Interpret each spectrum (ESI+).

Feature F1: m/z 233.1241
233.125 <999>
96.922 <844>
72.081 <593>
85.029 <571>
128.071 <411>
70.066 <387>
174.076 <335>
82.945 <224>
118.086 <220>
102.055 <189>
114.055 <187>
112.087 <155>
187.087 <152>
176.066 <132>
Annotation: Ion formula probably C8H17N4O4+. The call may need more than this one scan. Estimated probability 0.79. It comes off at 0.7 min.
Assigned peaks: 233.125 = C8H17N4O4+ precursor; 174.076 = C7H12NO4+; 128.071 = C6H10NO2+; 118.086 = C5H12NO2+; 114.055 = C5H8NO2+; 112.087 = C5H10N3+; 102.055 = C4H8NO2+; 85.029 = C4H5O2+; 72.081 = C4H10N+; 70.066 = C4H8N+
Structure candidates for C8H16N4O4 [M+H]+, most likely first: COC(=O)NC(CCCN=C(N)N)C(=O)O 17%; none of these 83%

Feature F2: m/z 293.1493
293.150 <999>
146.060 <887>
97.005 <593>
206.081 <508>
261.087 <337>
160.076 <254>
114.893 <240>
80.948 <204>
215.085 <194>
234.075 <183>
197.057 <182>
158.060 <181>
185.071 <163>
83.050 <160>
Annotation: Probably not a sample metabolite as such: calcium adduct ion, CaC9H25N4O4+. Estimated probability 0.53. It comes off at 0.7 min.

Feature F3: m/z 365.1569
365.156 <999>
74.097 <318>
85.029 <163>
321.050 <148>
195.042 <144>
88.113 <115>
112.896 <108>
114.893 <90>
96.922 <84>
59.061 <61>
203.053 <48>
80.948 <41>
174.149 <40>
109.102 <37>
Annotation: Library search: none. Formula: undetermined. Fragments with one fitting formula: 109.102 C8H13+, 88.113 C5H14N+, 85.029 C4H5O2+, 74.097 C4H12N+, 59.061 C2H7N2+. It comes off at 0.7 min.

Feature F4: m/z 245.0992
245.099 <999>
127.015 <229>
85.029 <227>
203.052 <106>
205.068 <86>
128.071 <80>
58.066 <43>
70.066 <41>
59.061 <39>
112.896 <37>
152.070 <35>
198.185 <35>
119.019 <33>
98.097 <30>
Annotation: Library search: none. Formula: undetermined. Losses from the precursor: C3H6 to 203.052. Fragments with one fitting formula: 98.097 C6H12N+. It comes off at 0.7 min.

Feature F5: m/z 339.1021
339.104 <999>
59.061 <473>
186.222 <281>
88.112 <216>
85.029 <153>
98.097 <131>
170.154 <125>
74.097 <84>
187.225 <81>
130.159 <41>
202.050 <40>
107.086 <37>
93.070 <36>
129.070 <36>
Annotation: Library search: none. Formula: undetermined. Fragments with one fitting formula: 130.159 C8H20N+, 129.070 C10H9+, 107.086 C8H11+, 98.097 C6H12N+, 93.070 C7H9+, 88.112 C5H14N+, 85.029 C4H5O2+, 74.097 C4H12N+, 59.061 C2H7N2+. It comes off at 0.8 min.

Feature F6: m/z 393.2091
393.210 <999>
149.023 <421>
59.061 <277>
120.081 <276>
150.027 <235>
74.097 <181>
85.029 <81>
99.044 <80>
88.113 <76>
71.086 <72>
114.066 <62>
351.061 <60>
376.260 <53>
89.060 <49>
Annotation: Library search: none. Formula: undetermined. Fragments with one fitting formula: 120.081 C8H10N+, 89.060 C4H9O2+, 88.113 C5H14N+, 85.029 C4H5O2+, 74.097 C4H12N+, 71.086 C5H11+, 59.061 C2H7N2+. It comes off at 0.8 min.

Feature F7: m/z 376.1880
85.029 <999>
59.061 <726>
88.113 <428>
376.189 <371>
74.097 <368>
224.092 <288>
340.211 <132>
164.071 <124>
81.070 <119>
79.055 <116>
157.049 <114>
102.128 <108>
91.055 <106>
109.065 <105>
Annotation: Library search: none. Formula: undetermined. Fragments with one fitting formula: 102.128 C6H16N+, 91.055 C7H7+, 88.113 C5H14N+, 85.029 C4H5O2+, 81.070 C6H9+, 79.055 C6H7+, 74.097 C4H12N+, 59.061 C2H7N2+. It comes off at 0.8 min.

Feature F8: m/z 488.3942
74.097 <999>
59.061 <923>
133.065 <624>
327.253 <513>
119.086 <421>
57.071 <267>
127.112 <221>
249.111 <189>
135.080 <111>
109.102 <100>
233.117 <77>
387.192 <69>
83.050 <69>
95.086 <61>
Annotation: Ion formula probably C27H54NO6+. Estimated probability 0.57. It comes off at 1.2 min.
Assigned peaks: 327.253 = C19H35O4+; 233.117 = C14H17O3+; 135.080 = C9H11O+; 133.065 = C9H9O+; 127.112 = C8H15O+; 119.086 = C9H11+; 109.102 = C8H13+; 95.086 = C7H11+; 83.050 = C5H7O+; 57.071 = C4H9+

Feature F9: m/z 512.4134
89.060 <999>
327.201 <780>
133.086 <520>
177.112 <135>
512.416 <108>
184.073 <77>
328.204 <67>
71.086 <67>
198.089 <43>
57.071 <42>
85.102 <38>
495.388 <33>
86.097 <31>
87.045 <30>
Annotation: [M+NH4]+ of C26H54O8; a weak lead is Dodecylheptaglycol, CCCCCCCCCCCCOCCOCCOCCOCCOCCOCCOCCO or something close to it. A better scan would help confirm this. Estimated probability 0.58. It comes off at 1.5 min.
Assigned peaks: 512.416 = C26H58NO8+ precursor; 327.201 = C14H31O8+; 177.112 = C8H17O4+; 133.086 = C6H13O3+; 89.060 = C4H9O2+; 71.086 = C5H11+; 57.071 = C4H9+
Structure candidates for C26H54O8 [M+NH4]+, most likely first: Dodecylheptaglycol, CCCCCCCCCCCCOCCOCCOCCOCCOCCOCCOCCO 58%; none of these 42%

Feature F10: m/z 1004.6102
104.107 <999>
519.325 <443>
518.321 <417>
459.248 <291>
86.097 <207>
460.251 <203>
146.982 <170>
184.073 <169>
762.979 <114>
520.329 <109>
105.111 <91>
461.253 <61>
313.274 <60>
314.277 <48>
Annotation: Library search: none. Formula: undetermined. Fragments with one fitting formula: 104.107 C5H14NO+, 86.097 C5H12N+. It comes off at 1.5 min.

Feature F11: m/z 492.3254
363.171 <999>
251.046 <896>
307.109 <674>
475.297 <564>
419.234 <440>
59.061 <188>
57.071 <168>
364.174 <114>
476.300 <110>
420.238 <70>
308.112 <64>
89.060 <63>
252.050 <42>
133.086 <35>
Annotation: [M+NH4]+ of C28H43O4P; best candidate, uncertain: bis(2,4-ditert-butylphenyl) hydrogen phosphate, CC(C)(C)c1ccc(OP(=O)(O)Oc2ccc(C(C)(C)C)cc2C(C)(C)C)c(C(C)(C)C)c1. Estimated probability 0.63. It comes off at 1.5 min.
Assigned peaks: 475.297 = C28H44O4P+; 419.234 = C24H36O4P+; 363.171 = C20H28O4P+; 307.109 = C16H20O4P+; 251.046 = C12H12O4P+; 57.071 = C4H9+
Structure candidates for C28H43O4P [M+NH4]+, most likely first: bis(2,4-ditert-butylphenyl) hydrogen phosphate, CC(C)(C)c1ccc(OP(=O)(O)Oc2ccc(C(C)(C)C)cc2C(C)(C)C)c(C(C)(C)C)c1 63%; bis(2,6-ditert-butylphenyl) hydrogen phosphate, CC(C)(C)c1cccc(C(C)(C)C)c1OP(=O)(O)Oc1c(C(C)(C)C)cccc1C(C)(C)C 4%; bis(3,5-ditert-butylphenyl) hydrogen phosphate, CC(C)(C)c1cc(OP(=O)(O)Oc2cc(C(C)(C)C)cc(C(C)(C)C)c2)cc(C(C)(C)C)c1 3%; none of these 30%

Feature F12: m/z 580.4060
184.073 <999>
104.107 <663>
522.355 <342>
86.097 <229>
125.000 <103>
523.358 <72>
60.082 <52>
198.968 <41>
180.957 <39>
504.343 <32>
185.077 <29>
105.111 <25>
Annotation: Ion formula probably C28H59N3O7P+. Likely class: Glycerophospholipids. Estimated probability 0.74. It comes off at 1.5 min.
Assigned peaks: 522.355 = C26H53NO7P+; 125.000 = C2H6O4P+; 104.107 = C5H14NO+; 86.097 = C5H12N+; 60.082 = C3H10N+

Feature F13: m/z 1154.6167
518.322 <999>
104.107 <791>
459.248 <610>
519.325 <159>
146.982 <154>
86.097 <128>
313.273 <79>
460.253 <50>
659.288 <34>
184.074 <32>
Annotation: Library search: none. Formula: undetermined. Fragments with one fitting formula: 104.107 C5H14NO+, 86.097 C5H12N+. It comes off at 1.7 min.

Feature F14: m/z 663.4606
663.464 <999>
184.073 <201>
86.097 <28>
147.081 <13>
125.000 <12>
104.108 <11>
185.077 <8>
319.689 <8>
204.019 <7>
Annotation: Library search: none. Formula: undetermined. Fragments with one fitting formula: 104.108 C5H14NO+, 86.097 C5H12N+. It comes off at 1.7 min.

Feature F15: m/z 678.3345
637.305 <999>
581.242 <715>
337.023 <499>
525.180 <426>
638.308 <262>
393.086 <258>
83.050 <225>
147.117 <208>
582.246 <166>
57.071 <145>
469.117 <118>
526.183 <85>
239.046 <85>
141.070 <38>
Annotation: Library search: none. Formula: undetermined. Fragments with one fitting formula: 147.117 C11H15+, 57.071 C4H9+. It comes off at 1.7 min.

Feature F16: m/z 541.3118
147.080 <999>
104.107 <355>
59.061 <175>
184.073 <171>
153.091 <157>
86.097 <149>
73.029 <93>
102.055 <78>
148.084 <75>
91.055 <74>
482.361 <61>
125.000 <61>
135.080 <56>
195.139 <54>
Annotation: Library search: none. Formula candidates: C27H45N2O9+ 0.14. Fragments with one fitting formula: 104.107 C5H14NO+, 102.055 C4H8NO2+, 91.055 C7H7+, 86.097 C5H12N+, 73.029 C3H5O2+, 59.061 C2H7N2+. It comes off at 1.8 min.

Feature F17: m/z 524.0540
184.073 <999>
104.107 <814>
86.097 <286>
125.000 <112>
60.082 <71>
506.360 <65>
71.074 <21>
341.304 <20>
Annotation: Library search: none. Formula: undetermined. Fragments with one fitting formula: 104.107 C5H14NO+, 86.097 C5H12N+, 60.082 C3H10N+. It comes off at 2.1 min.

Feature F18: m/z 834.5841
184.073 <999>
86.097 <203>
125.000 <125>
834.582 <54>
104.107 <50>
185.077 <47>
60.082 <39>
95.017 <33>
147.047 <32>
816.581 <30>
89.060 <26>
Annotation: A weak lead: PC 36:2;O3, C44H84NO11P, [M+H]+. Estimated probability 0.52. It comes off at 2.2 min.
Assigned peaks: 834.582 = C44H85NO11P+ precursor; 125.000 = C2H6O4P+; 104.107 = C5H14NO+; 86.097 = C5H12N+

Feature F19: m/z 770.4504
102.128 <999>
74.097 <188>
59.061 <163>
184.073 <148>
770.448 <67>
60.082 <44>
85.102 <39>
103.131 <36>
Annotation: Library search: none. Formula: undetermined. Fragments with one fitting formula: 102.128 C6H16N+, 74.097 C4H12N+, 59.061 C2H7N2+. It comes off at 2.2 min.

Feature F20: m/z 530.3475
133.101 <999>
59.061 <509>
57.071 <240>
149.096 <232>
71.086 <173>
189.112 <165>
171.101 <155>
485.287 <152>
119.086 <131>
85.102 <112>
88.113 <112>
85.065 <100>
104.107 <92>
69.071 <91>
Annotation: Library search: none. Formula: undetermined. Fragments with one fitting formula: 133.101 C10H13+, 119.086 C9H11+, 104.107 C5H14NO+, 88.113 C5H14N+, 85.102 C6H13+, 71.086 C5H11+, 69.071 C5H9+, 59.061 C2H7N2+, 57.071 C4H9+. It comes off at 2.3 min.

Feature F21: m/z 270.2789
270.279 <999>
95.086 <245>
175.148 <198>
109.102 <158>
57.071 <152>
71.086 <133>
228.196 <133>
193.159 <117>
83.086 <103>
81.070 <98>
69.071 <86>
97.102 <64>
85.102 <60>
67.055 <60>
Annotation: Ion formula probably C17H36NO+. A better scan would help confirm this. Estimated probability 0.85. It comes off at 2.5 min.
Assigned peaks: 270.279 = C17H36NO+ precursor; 109.102 = C8H13+; 97.102 = C7H13+; 95.086 = C7H11+; 85.102 = C6H13+; 83.086 = C6H11+; 81.070 = C6H9+; 71.086 = C5H11+; 69.071 = C5H9+; 67.055 = C5H7+; 57.071 = C4H9+

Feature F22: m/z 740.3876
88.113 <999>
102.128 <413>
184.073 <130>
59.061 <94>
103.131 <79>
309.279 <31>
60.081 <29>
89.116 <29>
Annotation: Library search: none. Formula: undetermined. Fragments with one fitting formula: 102.128 C6H16N+, 88.113 C5H14N+, 59.061 C2H7N2+. It comes off at 2.6 min.

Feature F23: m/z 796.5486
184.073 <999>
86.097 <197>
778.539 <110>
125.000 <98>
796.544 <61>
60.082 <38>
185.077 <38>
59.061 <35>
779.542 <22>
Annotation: Ion C44H79NO9P+, likely [M+H]+ of C44H78NO9P; structure open. Likely class: Glycerophospholipids. Estimated probability 0.79. It comes off at 2.9 min.
Assigned peaks: 796.544 = C44H79NO9P+ precursor; 778.539 = C44H77NO8P+; 125.000 = C2H6O4P+; 86.097 = C5H12N+

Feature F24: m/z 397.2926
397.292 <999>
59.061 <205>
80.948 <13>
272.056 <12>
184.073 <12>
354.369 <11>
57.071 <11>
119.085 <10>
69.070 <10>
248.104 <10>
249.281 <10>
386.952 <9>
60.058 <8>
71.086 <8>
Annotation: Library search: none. Formula: undetermined. Fragments with one fitting formula: 59.061 C2H7N2+, 57.071 C4H9+. It comes off at 3.0 min.

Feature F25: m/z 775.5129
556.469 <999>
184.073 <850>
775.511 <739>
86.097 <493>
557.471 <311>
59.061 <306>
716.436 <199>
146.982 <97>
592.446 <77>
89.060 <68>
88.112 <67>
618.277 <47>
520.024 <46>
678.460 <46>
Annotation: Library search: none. Formula: undetermined. Fragments with one fitting formula: 89.060 C4H9O2+, 88.112 C5H14N+, 86.097 C5H12N+, 59.061 C2H7N2+. It comes off at 3.0 min.

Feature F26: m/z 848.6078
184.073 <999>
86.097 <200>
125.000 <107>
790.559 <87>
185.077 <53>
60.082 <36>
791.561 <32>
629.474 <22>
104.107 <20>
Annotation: Ion C49H87NO8P+, likely [M+H]+ of C49H86NO8P; structure open. A better scan would help confirm this. Estimated probability 0.81. It comes off at 3.3 min.
Assigned peaks: 125.000 = C2H6O4P+; 86.097 = C5H12N+

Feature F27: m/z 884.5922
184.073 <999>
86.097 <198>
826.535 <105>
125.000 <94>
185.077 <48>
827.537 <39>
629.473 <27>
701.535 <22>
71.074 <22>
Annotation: Ion C48H87NO11P+, likely [M+H]+ of C48H86NO11P; structure open. A better scan would help confirm this. Estimated probability 0.74. It comes off at 3.5 min.
Assigned peaks: 826.535 = C45H79O11P+•; 125.000 = C2H6O4P+; 86.097 = C5H12N+

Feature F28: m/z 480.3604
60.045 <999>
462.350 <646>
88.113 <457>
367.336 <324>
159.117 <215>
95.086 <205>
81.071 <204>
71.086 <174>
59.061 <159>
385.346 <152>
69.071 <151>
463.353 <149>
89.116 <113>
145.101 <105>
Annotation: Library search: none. Formula candidates: C28H51NO3P+ 0.18. Losses from the precursor: H2O to 462.350. Fragments with one fitting formula: 159.117 C12H15+, 145.101 C11H13+, 95.086 C7H11+, 88.113 C5H14N+, 81.071 C6H9+, 71.086 C5H11+, 69.071 C5H9+, 60.045 C2H6NO+, 59.061 C2H7N2+. It comes off at 3.7 min.

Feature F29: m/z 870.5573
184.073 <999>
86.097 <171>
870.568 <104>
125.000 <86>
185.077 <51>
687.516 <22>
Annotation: A weak lead: PC 42:10;O, C50H80NO9P, [M+H]+. Estimated probability 0.60. It comes off at 3.7 min.
Assigned peaks: 870.568 = C50H81NO9P+ precursor; 125.000 = C2H6O4P+; 86.097 = C5H12N+

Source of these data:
Species: Homo sapiens
Sample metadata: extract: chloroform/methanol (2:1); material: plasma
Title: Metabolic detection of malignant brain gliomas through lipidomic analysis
